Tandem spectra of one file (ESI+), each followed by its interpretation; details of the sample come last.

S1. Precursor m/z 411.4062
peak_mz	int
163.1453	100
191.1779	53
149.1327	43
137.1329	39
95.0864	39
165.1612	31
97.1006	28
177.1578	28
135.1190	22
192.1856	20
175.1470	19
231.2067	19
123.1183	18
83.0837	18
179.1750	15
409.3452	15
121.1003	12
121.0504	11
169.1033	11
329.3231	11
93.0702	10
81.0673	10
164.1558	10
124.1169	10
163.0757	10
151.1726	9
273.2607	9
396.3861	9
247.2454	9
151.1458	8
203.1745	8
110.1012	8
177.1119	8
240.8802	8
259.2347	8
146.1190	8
Small ions: 121.1003 C9H13+, 97.1006 C7H13+, 93.0702 C7H9+. It comes off at 8.5 min.

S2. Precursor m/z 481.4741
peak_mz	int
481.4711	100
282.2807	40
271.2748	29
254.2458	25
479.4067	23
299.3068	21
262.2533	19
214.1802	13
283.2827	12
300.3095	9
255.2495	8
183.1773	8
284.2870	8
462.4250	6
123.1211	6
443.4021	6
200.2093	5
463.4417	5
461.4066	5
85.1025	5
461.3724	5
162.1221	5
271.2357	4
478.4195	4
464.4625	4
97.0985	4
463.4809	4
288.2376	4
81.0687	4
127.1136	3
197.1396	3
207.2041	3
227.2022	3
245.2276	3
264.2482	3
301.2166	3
Small ions: 162.1221 C6H16N3O2+, 81.0687 C6H9+. It comes off at 8.5 min.

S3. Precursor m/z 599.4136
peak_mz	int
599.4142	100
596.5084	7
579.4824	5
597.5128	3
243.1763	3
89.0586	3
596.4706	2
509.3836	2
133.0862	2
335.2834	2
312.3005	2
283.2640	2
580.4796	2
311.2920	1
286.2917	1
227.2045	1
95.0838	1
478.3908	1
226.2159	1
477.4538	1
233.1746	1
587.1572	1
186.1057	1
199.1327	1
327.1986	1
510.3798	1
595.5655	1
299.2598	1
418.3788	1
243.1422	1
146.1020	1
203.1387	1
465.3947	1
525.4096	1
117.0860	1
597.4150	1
Ion formula probably C33H59O9+. This scan alone may not settle the call. It comes off at 8.5 min.

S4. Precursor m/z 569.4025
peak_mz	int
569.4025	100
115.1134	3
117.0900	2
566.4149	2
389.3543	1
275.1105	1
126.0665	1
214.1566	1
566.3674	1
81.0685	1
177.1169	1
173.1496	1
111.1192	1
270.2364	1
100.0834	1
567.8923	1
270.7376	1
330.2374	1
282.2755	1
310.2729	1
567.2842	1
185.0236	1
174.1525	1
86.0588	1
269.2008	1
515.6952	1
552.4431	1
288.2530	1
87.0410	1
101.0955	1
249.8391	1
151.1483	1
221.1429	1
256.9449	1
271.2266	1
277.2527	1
Ion formula probably C30H58NaO8+. This scan alone may not settle the call. It comes off at 8.5 min.

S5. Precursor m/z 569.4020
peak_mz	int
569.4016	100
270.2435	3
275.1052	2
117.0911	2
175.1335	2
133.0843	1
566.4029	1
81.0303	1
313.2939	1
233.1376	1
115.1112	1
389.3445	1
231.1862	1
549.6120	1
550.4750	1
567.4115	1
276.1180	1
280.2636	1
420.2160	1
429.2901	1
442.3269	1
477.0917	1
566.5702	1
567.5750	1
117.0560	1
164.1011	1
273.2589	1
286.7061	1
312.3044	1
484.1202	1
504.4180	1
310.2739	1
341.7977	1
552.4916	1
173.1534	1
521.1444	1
Ion formula probably C30H58NaO8+. This scan alone may not settle the call. It comes off at 8.5 min.

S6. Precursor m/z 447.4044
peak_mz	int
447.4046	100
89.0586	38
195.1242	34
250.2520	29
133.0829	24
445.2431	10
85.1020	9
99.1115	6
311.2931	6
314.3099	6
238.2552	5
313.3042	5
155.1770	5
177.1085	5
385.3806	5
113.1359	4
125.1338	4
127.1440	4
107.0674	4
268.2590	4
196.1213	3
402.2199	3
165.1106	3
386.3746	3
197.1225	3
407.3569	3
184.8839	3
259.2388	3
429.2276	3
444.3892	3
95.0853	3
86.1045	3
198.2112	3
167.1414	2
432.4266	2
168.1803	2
Ion formula C26H55O5+; adduct and structure open. This scan alone may not settle the call. It comes off at 8.6 min.

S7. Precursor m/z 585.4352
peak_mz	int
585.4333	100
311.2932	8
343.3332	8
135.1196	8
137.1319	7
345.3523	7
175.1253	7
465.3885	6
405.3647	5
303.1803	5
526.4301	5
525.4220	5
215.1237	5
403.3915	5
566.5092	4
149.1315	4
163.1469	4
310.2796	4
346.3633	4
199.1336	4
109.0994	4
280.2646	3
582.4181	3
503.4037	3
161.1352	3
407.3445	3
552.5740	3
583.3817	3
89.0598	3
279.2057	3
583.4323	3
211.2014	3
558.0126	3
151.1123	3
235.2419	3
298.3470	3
Ion formula probably C31H62NaO8+. This scan alone may not settle the call. It comes off at 8.6 min.

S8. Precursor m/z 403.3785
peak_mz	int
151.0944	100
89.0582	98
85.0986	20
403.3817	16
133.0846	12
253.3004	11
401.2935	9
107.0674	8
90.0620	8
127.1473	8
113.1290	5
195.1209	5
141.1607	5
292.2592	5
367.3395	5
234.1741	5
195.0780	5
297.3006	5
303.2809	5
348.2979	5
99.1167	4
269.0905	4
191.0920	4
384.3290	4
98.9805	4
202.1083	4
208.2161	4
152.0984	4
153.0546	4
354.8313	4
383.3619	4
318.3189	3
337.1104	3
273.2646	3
Ion formula C24H51O4+; adduct and structure open. This scan alone may not settle the call. Some main peaks are unassigned, so the spectrum may be mixed. It comes off at 8.6 min.

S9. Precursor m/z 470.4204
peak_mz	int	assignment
270.2423	100	C16H32NO2+
271.2457	19
288.2529	12	C16H34NO3+
470.4203	12	precursor
242.2109	8	C14H28NO2+
227.2014	5
298.2732	3
226.2160	3
[M+H]+ of C28H55NO4; a weak lead is 2-[dodecanoyl(2-hydroxyethyl)amino]ethyl dodecanoate, CCCCCCCCCCCC(=O)OCCN(CCO)C(=O)CCCCCCCCCCC or something close to it. Likely class: Fatty Acyls. It comes off at 8.6 min.
Ranked candidates for C28H55NO4 [M+H]+: 63% 2-[dodecanoyl(2-hydroxyethyl)amino]ethyl dodecanoate, CCCCCCCCCCCC(=O)OCCN(CCO)C(=O)CCCCCCCCCCC; 37% something else

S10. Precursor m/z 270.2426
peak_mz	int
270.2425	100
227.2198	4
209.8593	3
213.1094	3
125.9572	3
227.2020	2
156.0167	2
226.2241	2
Ion formula probably C16H32NO2+. It comes off at 8.6 min.

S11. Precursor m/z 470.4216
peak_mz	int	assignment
270.2420	100	C16H32NO2+
271.2464	18
242.2112	18	C14H28NO2+
214.1792	15	C12H24NO2+
470.4233	11
288.2531	9	C16H34NO3+
326.3032	6	C20H40NO2+
227.1996	5	C14H27O2+
226.2174	4
298.2751	4
106.0866	4
327.3035	2
215.1830	2
88.0732	2
289.2557	2
272.2489	2
[M+H]+ of C28H55NO4; a weak lead is 2-[dodecanoyl(2-hydroxyethyl)amino]ethyl dodecanoate, CCCCCCCCCCCC(=O)OCCN(CCO)C(=O)CCCCCCCCCCC or something close to it. Likely class: Fatty Acyls. It comes off at 8.6 min.
Ranked candidates for C28H55NO4 [M+H]+: 64% 2-[dodecanoyl(2-hydroxyethyl)amino]ethyl dodecanoate, CCCCCCCCCCCC(=O)OCCN(CCO)C(=O)CCCCCCCCCCC; 36% something else

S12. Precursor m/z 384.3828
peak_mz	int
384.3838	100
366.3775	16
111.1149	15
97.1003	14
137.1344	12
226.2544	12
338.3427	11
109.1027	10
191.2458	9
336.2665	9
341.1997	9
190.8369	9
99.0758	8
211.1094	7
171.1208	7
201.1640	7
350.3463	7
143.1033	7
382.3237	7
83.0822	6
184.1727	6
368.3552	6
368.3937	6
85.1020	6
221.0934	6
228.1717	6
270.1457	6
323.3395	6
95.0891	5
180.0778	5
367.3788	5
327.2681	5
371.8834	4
Ion formula probably C24H50NO2+. It comes off at 8.7 min.

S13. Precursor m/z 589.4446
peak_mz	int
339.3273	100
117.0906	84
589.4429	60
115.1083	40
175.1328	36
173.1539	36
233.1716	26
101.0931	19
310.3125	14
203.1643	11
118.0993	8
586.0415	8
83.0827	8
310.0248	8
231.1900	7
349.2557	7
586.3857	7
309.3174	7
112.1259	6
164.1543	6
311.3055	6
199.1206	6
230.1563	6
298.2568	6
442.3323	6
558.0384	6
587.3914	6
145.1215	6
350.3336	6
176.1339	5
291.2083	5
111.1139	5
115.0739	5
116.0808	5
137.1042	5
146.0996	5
Ion formula probably C36H61O6+. This scan alone may not settle the call. It comes off at 8.7 min.

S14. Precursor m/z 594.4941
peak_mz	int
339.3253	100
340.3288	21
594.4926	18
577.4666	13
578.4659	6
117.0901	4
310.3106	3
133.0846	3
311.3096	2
C32H68NO8+; most likely C32H64O8 as [M+NH4]+. No structure assigned. Some main peaks are unassigned, so the spectrum may be mixed. It comes off at 8.7 min.

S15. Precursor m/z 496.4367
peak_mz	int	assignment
242.2098	100	C14H28NO2+
214.1799	94	C12H24NO2+
270.2421	94	C16H32NO2+
496.4373	25	precursor
215.1799	23
494.5579	21
243.2177	19
271.2472	16
106.0884	14
83.0836	11
171.1425	11
370.3319	11
98.9835	11
232.1896	11	C12H26NO3+
88.0738	10
111.1147	9
162.9310	9
199.1746	9
314.2614	9
457.1905	9
493.3589	9
139.1324	8
493.4128	8
261.1649	8
270.2011	8
479.4456	8
140.1109	7
236.2374	7
151.1523	6
221.1360	6
352.3192	6	C22H42NO2+
493.2885	6
244.2334	6
250.2540	6
435.3750	6
475.1983	6
Ion formula probably C30H58NO4+. It comes off at 8.7 min.

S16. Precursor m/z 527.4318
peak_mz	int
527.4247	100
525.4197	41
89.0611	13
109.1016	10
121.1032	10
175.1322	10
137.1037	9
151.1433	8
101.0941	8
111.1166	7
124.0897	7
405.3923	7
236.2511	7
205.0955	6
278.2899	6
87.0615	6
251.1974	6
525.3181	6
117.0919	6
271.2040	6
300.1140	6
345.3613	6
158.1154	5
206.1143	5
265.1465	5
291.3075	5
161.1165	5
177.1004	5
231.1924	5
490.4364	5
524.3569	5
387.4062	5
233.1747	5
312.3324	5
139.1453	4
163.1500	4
Small ions: 161.1165 C8H17O3+, 111.1166 C8H15+. It comes off at 8.8 min.

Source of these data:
Organism: Homo sapiens
Instrument: maXis impact HD
This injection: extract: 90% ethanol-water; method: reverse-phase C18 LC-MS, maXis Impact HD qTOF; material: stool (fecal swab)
Title: American Gut Phase 1 - Metabolomics
Tags: human, stool, fecal, metabolome
Accession: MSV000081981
